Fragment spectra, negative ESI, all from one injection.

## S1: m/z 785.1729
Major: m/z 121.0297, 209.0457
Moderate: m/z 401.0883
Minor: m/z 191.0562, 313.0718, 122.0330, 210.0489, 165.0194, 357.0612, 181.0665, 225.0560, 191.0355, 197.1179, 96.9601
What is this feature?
[M-H]- of C40H34O17; best candidate, uncertain: O=C(O)c1ccc(C(=O)OCCOC(=O)c2ccc(C(=O)OCCOC(=O)c3ccc(C(=O)OCCOC(=O)c4ccc(C(=O)OCCO)cc4)cc3)cc2)cc1. CE 27.5.
Possible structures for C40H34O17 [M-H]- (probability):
- 0.67 O=C(O)c1ccc(C(=O)OCCOC(=O)c2ccc(C(=O)OCCOC(=O)c3ccc(C(=O)OCCOC(=O)c4ccc(C(=O)OCCO)cc4)cc3)cc2)cc1
- 0.33 other
Assigned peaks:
- 401.0883: C20H17O9-
- 313.0718: C17H13O6-
- 209.0457: C10H9O5-
- 191.0562: C7H11O6-
- 121.0297: C7H5O2-

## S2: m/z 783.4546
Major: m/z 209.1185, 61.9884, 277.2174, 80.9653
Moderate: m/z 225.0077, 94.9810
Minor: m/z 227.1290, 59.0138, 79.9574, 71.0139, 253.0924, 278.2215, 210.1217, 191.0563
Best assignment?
Fragments with one fitting formula: 71.0139 C3H3O2-, 59.0138 C2H3O2-. CE 27.5.

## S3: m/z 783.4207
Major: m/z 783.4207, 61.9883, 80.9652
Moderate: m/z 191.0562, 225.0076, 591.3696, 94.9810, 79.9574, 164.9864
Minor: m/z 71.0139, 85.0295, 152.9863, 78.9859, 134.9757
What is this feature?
Fragments with one fitting formula: 85.0295 C4H5O2-, 71.0139 C3H3O2-. CE 27.5.

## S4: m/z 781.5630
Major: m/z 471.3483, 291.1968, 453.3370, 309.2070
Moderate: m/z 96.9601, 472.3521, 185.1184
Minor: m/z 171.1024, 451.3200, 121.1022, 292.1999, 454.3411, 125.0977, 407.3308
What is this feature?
Fragments with one fitting formula: 125.0977 C8H13O-, 121.1022 C9H13-. CE 27.5.

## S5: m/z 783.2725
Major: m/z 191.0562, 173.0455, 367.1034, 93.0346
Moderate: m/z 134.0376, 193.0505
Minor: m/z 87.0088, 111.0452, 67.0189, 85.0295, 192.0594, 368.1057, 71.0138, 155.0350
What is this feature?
Fragments with one fitting formula: 111.0452 C6H7O2-, 93.0346 C6H5O-, 87.0088 C3H3O3-, 67.0189 C4H3O-. CE 27.5.

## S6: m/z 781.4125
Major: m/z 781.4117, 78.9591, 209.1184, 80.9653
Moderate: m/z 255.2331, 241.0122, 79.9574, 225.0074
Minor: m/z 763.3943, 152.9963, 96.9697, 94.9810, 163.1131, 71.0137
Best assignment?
Likely the lipid PI 28:2;O2 (C37H67O15P, [M-H]-). CE 27.5.
Assigned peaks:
- 781.4117: C37H66O15P- precursor
- 255.2331: C16H31O2-
- 241.0122: C6H10O8P-
- 209.1184: C12H17O3-
- 163.1131: C11H15O-
- 152.9963: C3H6O5P-
- 96.9697: H2O4P-
- 78.9591: O3P-
- 71.0137: C3H3O2-

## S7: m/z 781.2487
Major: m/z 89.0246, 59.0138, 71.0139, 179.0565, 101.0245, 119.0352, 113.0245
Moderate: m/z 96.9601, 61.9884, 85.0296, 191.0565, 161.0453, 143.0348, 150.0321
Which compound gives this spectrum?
Fragments with one fitting formula: 119.0352 C4H7O4-, 113.0245 C5H5O3-, 101.0245 C4H5O3-, 89.0246 C3H5O3-, 85.0296 C4H5O2-, 71.0139 C3H3O2-, 59.0138 C2H3O2-. CE 27.5.

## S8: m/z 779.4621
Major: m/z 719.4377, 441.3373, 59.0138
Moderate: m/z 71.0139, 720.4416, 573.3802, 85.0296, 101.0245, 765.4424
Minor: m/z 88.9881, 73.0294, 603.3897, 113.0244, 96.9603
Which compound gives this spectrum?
Fragments with one fitting formula: 113.0244 C5H5O3-, 101.0245 C4H5O3-, 85.0296 C4H5O2-, 73.0294 C3H5O2-, 71.0139 C3H3O2-, 59.0138 C2H3O2-. CE 27.5.

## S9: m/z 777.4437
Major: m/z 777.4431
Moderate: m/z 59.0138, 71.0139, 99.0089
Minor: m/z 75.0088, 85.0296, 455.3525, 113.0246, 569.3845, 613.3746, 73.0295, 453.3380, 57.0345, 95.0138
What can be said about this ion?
Tentatively CC1OC(OC2C(O)C(OC3CCC4(C)C(CCC5(C)C4CC=C4C6CC(C)(C)CCC6(C(=O)O)CCC45C)C3(C)C)OC(C(=O)O)C2O)C(O)C(O)C1O or a related isomer (C42H66O13, [M-H]-). Class: Prenol lipids. CE 27.5.
Assigned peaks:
- 777.4431: C42H65O13- precursor
- 613.3746: C36H53O8-
- 569.3845: C35H53O6-
- 453.3380: C30H45O3-
- 113.0246: C5H5O3-
- 99.0089: C4H3O3-
- 95.0138: C5H3O2-
- 85.0296: C4H5O2-
- 75.0088: C2H3O3-
- 73.0295: C3H5O2-
- 71.0139: C3H3O2-
- 59.0138: C2H3O2-
- 57.0345: C3H5O-

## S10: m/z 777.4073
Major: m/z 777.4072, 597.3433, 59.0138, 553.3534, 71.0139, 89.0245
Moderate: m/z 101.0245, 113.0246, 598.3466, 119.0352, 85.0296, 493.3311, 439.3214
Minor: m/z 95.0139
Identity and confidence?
Tentatively CC12CCC3(C(=O)O)C(C1)C1=CCC4C5(C)CCC(OC6OC(C(=O)O)C(O)C(O)C6OC6OC(CO)C(O)C(O)C6O)C(C)(C)C5CCC4(C)C1(C)CC23 or a related isomer (C41H62O14, [M-H]-). CE 27.5.
Possible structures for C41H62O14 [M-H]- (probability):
- 0.13 CC12CCC3(C(=O)O)C(C1)C1=CCC4C5(C)CCC(OC6OC(C(=O)O)C(O)C(O)C6OC6OC(CO)C(O)C(O)C6O)C(C)(C)C5CCC4(C)C1(C)CC23
- 0.87 other
Assigned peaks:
- 777.4072: C41H61O14- precursor
- 597.3433: C35H49O8-
- 553.3534: C34H49O6-
- 439.3214: C29H43O3-
- 119.0352: C4H7O4-
- 113.0246: C5H5O3-
- 101.0245: C4H5O3-
- 95.0139: C5H3O2-
- 89.0245: C3H5O3-
- 85.0296: C4H5O2-
- 71.0139: C3H3O2-
- 59.0138: C2H3O2-

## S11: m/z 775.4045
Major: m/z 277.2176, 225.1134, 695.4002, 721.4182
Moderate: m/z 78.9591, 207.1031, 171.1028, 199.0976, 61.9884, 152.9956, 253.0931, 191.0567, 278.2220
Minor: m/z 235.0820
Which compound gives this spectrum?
Fragments with one fitting formula: 171.1028 C9H15O3-. CE 27.5.

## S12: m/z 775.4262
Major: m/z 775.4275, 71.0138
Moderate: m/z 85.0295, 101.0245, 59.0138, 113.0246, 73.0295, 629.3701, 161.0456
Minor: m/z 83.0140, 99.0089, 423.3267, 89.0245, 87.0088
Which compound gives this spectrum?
Losses from the precursor: C6H10O4 to 629.3701. Fragments with one fitting formula: 161.0456 C6H9O5-, 113.0246 C5H5O3-, 101.0245 C4H5O3-, 99.0089 C4H3O3-, 89.0245 C3H5O3-, 87.0088 C3H3O3-, 85.0295 C4H5O2-, 83.0140 C4H3O2-, 73.0295 C3H5O2-, 71.0138 C3H3O2-, 59.0138 C2H3O2-. CE 27.5.

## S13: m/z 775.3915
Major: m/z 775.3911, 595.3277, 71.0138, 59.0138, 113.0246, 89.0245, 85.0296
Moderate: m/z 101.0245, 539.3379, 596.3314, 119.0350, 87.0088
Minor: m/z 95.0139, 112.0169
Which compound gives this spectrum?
Best ion formula, uncertain: C41H59O14-. CE 27.5.
Assigned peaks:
- 775.3911: C41H59O14- precursor
- 595.3277: C35H47O8-
- 539.3379: C33H47O6-
- 119.0350: C4H7O4-
- 113.0246: C5H5O3-
- 101.0245: C4H5O3-
- 95.0139: C5H3O2-
- 89.0245: C3H5O3-
- 87.0088: C3H3O3-
- 85.0296: C4H5O2-
- 71.0138: C3H3O2-
- 59.0138: C2H3O2-

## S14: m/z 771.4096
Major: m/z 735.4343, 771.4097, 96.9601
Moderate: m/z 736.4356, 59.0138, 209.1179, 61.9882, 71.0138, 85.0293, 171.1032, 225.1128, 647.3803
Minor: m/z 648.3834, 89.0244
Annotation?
Losses from the precursor: HCl to 735.4343. Fragments with one fitting formula: 171.1032 C9H15O3-, 89.0244 C3H5O3-, 85.0293 C4H5O2-, 71.0138 C3H3O2-, 59.0138 C2H3O2-. CE 27.5.

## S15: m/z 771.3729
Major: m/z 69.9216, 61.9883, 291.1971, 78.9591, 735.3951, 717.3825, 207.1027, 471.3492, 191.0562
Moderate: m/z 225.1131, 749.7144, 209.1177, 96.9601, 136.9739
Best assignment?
Unassigned. CE 27.5.

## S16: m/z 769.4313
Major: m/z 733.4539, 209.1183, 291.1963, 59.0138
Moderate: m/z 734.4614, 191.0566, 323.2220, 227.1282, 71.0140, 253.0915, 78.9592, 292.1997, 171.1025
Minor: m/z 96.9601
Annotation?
Fragments with one fitting formula: 71.0140 C3H3O2-, 59.0138 C2H3O2-. CE 27.5.

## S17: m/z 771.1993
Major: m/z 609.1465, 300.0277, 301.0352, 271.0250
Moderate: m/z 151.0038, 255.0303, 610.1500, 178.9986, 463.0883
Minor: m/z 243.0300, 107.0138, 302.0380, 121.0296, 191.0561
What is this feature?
Tentatively CC1OC(OCC2OC(Oc3c(-c4ccc(O)c(O)c4)oc4cc(O)cc(O)c4c3=O)C(O)C(O)C2OC2OC(CO)C(O)C(O)C2O)C(O)C(O)C1O or a related isomer (C33H40O21, [M-H]-). CE 27.5.
Assigned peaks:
- 609.1465: C27H29O16-
- 463.0883: C21H19O12-
- 301.0352: C15H9O7-
- 300.0277: C15H8O7-•
- 243.0300: C13H7O5-

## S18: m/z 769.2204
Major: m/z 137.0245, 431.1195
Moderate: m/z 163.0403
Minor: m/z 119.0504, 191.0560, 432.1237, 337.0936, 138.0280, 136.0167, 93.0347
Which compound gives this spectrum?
Best ion formula, uncertain: C34H41O20-. Class: Organooxygen compounds. CE 27.5.
Assigned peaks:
- 431.1195: C18H23O12-
- 191.0560: C7H11O6-
- 163.0403: C9H7O3-
- 137.0245: C7H5O3-
- 119.0504: C8H7O-

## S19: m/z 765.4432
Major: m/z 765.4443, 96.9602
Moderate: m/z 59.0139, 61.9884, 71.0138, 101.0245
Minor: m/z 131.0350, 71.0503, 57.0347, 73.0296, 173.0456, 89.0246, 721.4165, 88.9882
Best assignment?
Ion formula C41H65O13-; adduct and structure open. Class: Prenol lipids. CE 27.5.
Assigned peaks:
- 765.4443: C41H65O13- precursor
- 721.4165: C39H61O12- (loss of C2H4O)
- 173.0456: C7H9O5-
- 131.0350: C5H7O4-
- 101.0245: C4H5O3-
- 89.0246: C3H5O3-
- 88.9882: C2HO4-
- 73.0296: C3H5O2-
- 71.0503: C4H7O-
- 71.0138: C3H3O2-
- 59.0139: C2H3O2-
- 57.0347: C3H5O-

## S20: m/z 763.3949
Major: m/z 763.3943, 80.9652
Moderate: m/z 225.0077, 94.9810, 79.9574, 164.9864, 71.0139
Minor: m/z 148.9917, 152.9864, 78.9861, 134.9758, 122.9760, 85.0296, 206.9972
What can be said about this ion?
Tentatively the lipid SQDG 28:3;O2 (C37H64O14S, [M-H]-). CE 27.5.
Assigned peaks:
- 763.3943: C37H63O14S- precursor
- 225.0077: C6H9O7S-
- 206.9972: C6H7O6S-
- 164.9864: C4H5O5S-
- 152.9864: C3H5O5S-
- 148.9917: C4H5O4S-
- 134.9758: C3H3O4S-
- 122.9760: C2H3O4S-
- 94.9810: CH3O3S-
- 85.0296: C4H5O2-
- 80.9652: HO3S-
- 78.9861: CH3O2S-
- 71.0139: C3H3O2-

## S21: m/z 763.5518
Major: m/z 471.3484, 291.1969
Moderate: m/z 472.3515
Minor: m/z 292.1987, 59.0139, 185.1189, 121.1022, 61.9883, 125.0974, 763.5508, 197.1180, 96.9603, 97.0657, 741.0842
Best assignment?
Fragments with one fitting formula: 121.1022 C9H13-, 59.0139 C2H3O2-. CE 27.5.

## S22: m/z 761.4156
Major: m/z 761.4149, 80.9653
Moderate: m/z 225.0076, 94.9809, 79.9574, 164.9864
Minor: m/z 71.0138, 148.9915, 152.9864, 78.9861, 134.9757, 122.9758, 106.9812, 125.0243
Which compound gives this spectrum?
Tentatively the lipid SQDG 29:3;O (C38H66O13S, [M-H]-). CE 27.5.
Assigned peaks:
- 761.4149: C38H65O13S- precursor
- 225.0076: C6H9O7S-
- 164.9864: C4H5O5S-
- 152.9864: C3H5O5S-
- 148.9915: C4H5O4S-
- 134.9757: C3H3O4S-
- 125.0243: C6H5O3-
- 122.9758: C2H3O4S-
- 106.9812: C2H3O3S-
- 94.9809: CH3O3S-
- 80.9653: HO3S-
- 78.9861: CH3O2S-
- 71.0138: C3H3O2-

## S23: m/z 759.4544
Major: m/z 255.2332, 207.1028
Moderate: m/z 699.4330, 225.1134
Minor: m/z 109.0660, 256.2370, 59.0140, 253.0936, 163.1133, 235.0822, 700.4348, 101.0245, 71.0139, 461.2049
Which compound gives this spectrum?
C39H67O14-; most likely C37H64O12 as [M+CH3COO]-. No structure assigned. CE 27.5.
Assigned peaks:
- 699.4330: C37H63O12- (loss of C2H4O2)
- 255.2332: C16H31O2-
- 253.0936: C9H17O8-
- 235.0822: C9H15O7-
- 225.1134: C12H17O4-
- 207.1028: C12H15O3-
- 163.1133: C11H15O-
- 109.0660: C7H9O-
- 59.0140: C2H3O2-

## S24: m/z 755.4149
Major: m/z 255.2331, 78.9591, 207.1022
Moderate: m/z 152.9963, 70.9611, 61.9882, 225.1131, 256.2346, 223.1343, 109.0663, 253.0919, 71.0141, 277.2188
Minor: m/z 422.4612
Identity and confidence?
Fragments with one fitting formula: 109.0663 C7H9O-, 71.0141 C3H3O2-. CE 27.5.

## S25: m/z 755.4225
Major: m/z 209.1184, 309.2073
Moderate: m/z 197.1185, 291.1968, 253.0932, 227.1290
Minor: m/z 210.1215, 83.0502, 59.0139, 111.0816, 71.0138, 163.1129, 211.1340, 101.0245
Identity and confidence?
Ranked ion formulas (unconfirmed): C39H63O14- (93% of fragment height). If C39H63O14-: peaks explained: 309.2073 C18H29O4-, 291.1968 C18H27O3-, 253.0932 C9H17O8-, 227.1290 C12H19O4-, 209.1184 C12H17O3-, 197.1185 C11H17O3-, 111.0816 C7H11O-, 83.0502 C5H7O-, 59.0139 C2H3O2-. CE 27.5.

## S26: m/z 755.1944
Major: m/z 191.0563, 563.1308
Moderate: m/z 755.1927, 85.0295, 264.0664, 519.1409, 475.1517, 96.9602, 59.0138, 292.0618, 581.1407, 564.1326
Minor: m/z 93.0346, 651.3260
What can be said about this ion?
Fragments with one fitting formula: 93.0346 C6H5O-, 85.0295 C4H5O2-, 59.0138 C2H3O2-. CE 27.5.

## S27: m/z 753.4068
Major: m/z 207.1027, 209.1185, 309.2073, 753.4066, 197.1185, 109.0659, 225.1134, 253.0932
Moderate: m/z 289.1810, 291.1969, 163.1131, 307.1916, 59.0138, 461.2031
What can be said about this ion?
C39H61O14-; most likely C39H62O14 as [M-H]-. No structure assigned. CE 27.5.
Assigned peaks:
- 753.4066: C39H61O14- precursor
- 461.2031: C21H33O11-
- 309.2073: C18H29O4-
- 307.1916: C18H27O4-
- 291.1969: C18H27O3-
- 289.1810: C18H25O3-
- 253.0932: C9H17O8-
- 225.1134: C12H17O4-
- 209.1185: C12H17O3-
- 207.1027: C12H15O3-
- 197.1185: C11H17O3-
- 163.1131: C11H15O-
- 109.0659: C7H9O-
- 59.0138: C2H3O2-

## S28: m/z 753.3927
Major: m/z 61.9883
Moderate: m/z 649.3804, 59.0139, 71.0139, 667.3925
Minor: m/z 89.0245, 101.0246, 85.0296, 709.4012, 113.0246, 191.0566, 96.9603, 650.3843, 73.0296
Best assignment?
Losses from the precursor: C3H2O3 to 667.3925. Fragments with one fitting formula: 113.0246 C5H5O3-, 101.0246 C4H5O3-, 89.0245 C3H5O3-, 85.0296 C4H5O2-, 71.0139 C3H3O2-, 59.0139 C2H3O2-. CE 27.5.

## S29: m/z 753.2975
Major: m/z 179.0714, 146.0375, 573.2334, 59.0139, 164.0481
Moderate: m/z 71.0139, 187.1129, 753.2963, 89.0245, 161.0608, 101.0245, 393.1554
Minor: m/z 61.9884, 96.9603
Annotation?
Best ion formula, uncertain: C36H49O17-. CE 27.5.
Assigned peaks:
- 753.2963: C36H49O17- precursor
- 393.1554: C20H25O8-
- 187.1129: C13H15O-
- 179.0714: C10H11O3-
- 164.0481: C9H8O3-•
- 161.0608: C10H9O2-
- 146.0375: C9H6O2-•
- 101.0245: C4H5O3-
- 89.0245: C3H5O3-
- 71.0139: C3H3O2-
- 59.0139: C2H3O2-

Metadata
Species named by the depositors: Ilex latifolia
Mass spectrometer: Q Exactive
Project: Reference metabolome of Ilex latifolia, several tissues, redundant spectra removed
